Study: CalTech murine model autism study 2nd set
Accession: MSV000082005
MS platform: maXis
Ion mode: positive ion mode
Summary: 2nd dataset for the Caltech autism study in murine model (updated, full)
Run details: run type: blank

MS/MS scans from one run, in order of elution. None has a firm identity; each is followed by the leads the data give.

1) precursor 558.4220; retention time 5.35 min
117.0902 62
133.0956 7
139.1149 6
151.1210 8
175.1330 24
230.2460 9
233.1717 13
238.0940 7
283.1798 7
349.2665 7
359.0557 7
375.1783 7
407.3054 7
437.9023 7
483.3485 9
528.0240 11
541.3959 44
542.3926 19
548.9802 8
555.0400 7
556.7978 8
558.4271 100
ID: Tentative composition C27H60NO10+.
Annotated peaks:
  558.4271 precursor
  542.3926 C26H56NO10+ loss of CH4
  541.3959 C27H57O10+ loss of NH3
  283.1798 C15H25NO4+•
  238.0940 C8H16NO7+
  175.1330 C9H19O3+
  117.0902 C6H13O2+
Structure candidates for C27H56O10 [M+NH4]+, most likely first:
  PPG (9), CC(O)COC(C)COC(C)COC(C)COC(C)COC(C)COC(C)COC(C)COC(C)CO, p=0.15
  not listed, p=0.85

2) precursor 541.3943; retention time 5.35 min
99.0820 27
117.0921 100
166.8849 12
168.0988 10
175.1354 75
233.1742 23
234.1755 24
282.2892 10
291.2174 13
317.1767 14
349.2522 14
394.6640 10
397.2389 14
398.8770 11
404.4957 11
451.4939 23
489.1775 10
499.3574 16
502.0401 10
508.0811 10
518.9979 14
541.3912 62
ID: [M+H]+ of C27H56O10, probably PPG (9), CC(O)COC(C)COC(C)COC(C)COC(C)COC(C)COC(C)COC(C)COC(C)CO. Some main peaks are unassigned, so the spectrum may be mixed.

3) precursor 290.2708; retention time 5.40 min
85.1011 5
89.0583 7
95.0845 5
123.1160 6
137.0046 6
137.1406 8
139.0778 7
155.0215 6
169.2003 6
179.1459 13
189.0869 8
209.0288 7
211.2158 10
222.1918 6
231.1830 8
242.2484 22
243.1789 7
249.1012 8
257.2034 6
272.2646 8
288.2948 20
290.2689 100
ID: Low-mass fragments fit 85.1011 C6H13+. No confident formula. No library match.

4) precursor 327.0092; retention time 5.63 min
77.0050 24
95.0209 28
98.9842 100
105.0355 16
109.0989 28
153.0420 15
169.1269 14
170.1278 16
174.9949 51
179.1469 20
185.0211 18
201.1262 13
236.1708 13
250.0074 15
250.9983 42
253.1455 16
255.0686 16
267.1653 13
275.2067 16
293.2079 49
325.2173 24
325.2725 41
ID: Tentative composition C9H19Cl3O4P+. The call may need more than this one scan. Some main peaks are unassigned, so the spectrum may be mixed.

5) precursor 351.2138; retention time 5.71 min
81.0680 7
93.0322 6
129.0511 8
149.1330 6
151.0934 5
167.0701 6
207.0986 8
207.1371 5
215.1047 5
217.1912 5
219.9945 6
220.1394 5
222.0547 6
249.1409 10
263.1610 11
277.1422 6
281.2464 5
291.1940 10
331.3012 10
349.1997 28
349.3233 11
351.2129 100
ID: Mass differences fit C2H4O2 to 291.1940. Low-mass fragments fit 149.1330 C11H17+. No confident formula. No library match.

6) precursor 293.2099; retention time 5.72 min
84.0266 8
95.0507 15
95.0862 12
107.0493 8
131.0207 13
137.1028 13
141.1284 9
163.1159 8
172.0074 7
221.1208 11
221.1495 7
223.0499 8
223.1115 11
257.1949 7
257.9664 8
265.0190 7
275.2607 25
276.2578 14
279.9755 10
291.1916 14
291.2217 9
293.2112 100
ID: Tentative composition C18H29O3+. Another ion of the same compound would help confirm this.

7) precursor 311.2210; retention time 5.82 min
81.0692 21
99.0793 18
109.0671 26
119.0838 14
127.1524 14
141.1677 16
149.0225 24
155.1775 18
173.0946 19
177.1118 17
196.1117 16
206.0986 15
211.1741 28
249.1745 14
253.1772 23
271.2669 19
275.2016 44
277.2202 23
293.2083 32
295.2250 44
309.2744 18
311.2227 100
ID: Tentative composition C18H31O4+. Some main peaks are unassigned, so the spectrum may be mixed.

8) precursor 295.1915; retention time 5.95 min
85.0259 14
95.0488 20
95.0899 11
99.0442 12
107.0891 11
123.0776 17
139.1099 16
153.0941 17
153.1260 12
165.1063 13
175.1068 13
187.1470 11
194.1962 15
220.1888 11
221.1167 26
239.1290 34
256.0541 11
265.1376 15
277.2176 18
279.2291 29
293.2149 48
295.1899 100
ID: Tentative composition C17H27O4+.

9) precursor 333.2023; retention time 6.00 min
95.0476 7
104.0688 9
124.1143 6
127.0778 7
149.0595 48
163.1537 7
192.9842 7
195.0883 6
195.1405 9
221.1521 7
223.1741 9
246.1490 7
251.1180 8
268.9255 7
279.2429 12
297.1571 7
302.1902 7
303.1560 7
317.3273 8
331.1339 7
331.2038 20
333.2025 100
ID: No confident formula. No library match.

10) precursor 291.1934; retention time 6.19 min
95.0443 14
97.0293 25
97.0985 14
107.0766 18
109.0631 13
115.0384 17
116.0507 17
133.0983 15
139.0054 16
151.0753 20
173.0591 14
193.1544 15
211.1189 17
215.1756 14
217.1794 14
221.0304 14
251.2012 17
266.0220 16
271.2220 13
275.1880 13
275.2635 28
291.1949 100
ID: Low-mass fragments fit 97.0293 C5H5O2+. No confident formula. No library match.

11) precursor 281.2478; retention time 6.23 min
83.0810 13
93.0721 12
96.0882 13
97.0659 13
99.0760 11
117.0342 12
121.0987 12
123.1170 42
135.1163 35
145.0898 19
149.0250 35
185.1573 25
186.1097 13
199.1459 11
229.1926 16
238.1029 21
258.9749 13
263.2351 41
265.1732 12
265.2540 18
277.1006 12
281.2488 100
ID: The ion is C18H33O2+. Some main peaks are unassigned, so the spectrum may be mixed.

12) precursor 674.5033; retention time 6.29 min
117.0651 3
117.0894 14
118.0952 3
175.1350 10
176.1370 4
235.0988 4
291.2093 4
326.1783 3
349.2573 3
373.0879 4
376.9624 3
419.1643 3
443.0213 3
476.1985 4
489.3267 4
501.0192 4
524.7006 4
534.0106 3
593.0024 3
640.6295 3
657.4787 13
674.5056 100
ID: Mass differences fit NH3 to 657.4787. Low-mass fragments fit 117.0651 C4H9N2O2+. No confident formula. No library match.

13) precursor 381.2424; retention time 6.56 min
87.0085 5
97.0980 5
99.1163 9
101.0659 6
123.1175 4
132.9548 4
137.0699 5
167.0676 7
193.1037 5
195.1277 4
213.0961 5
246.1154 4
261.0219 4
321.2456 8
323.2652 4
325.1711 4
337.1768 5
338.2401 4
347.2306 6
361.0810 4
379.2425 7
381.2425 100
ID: Low-mass fragments fit 123.1175 C9H15+, 99.1163 C7H15+, 87.0085 C3H3O3+. No confident formula. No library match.

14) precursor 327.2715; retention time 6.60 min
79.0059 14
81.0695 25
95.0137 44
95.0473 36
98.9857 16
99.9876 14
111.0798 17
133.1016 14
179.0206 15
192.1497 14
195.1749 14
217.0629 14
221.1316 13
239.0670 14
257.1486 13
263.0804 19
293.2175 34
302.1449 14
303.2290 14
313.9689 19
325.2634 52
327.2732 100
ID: Low-mass fragments fit 95.0137 C5H3O2+. No confident formula. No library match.

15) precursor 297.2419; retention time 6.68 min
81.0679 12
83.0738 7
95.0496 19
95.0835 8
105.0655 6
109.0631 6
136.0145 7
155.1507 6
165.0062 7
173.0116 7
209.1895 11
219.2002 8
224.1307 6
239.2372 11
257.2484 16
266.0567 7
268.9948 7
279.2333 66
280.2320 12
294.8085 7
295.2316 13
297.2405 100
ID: Tentative composition C18H33O3+.
Annotated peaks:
  297.2405 precursor
  279.2333 C18H31O2+ loss of H2O
  239.2372 C16H31O+ loss of C2H2O2
  209.1895 C14H25O+ loss of C4H8O2
  95.0496 C6H7O+

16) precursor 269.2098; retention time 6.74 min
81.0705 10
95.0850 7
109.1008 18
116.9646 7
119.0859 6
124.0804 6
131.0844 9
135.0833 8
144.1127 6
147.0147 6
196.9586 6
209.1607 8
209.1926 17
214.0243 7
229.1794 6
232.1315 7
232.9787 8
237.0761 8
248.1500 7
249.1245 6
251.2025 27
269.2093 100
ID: Tentative composition C16H29O3+. This scan alone may not settle the call.

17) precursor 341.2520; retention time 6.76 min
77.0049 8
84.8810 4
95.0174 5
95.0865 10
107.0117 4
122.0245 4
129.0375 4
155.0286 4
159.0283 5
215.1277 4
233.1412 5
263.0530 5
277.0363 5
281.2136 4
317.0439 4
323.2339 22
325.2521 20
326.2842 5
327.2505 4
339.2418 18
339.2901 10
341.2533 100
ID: Low-mass fragments fit 95.0865 C7H11+. No confident formula. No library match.

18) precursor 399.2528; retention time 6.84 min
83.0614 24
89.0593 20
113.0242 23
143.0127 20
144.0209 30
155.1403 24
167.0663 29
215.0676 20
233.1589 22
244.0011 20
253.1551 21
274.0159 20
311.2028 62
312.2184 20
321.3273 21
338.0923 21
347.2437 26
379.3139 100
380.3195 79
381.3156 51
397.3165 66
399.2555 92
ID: Low-mass fragments fit 113.0242 C5H5O3+, 89.0593 C4H9O2+, 83.0614 C4H7N2+. No confident formula. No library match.

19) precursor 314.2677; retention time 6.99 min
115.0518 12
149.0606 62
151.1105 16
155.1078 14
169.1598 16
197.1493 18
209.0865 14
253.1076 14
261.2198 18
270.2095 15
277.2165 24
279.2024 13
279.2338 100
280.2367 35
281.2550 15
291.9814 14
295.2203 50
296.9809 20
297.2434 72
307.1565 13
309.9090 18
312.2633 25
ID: Tentative composition C18H36NO3+.

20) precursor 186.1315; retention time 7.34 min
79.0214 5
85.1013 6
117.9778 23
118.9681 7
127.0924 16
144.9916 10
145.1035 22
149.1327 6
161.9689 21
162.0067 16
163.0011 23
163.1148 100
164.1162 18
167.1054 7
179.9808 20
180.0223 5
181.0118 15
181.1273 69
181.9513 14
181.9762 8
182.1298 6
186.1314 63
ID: Low-mass fragments fit 85.1013 C6H13+. No confident formula. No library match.

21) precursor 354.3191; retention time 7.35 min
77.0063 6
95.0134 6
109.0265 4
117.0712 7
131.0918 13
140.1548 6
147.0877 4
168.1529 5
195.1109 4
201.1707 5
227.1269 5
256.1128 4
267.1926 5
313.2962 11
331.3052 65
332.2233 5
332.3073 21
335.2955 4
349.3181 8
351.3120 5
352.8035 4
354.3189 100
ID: Low-mass fragments fit 117.0712 C9H9+, 95.0134 C5H3O2+. No confident formula. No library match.

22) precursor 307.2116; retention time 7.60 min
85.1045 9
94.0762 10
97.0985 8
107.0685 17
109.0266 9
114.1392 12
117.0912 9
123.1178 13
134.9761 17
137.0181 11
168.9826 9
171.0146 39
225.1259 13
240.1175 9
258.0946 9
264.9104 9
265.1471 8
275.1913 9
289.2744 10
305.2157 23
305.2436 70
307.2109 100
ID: Low-mass fragments fit 123.1178 C9H15+. No confident formula. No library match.
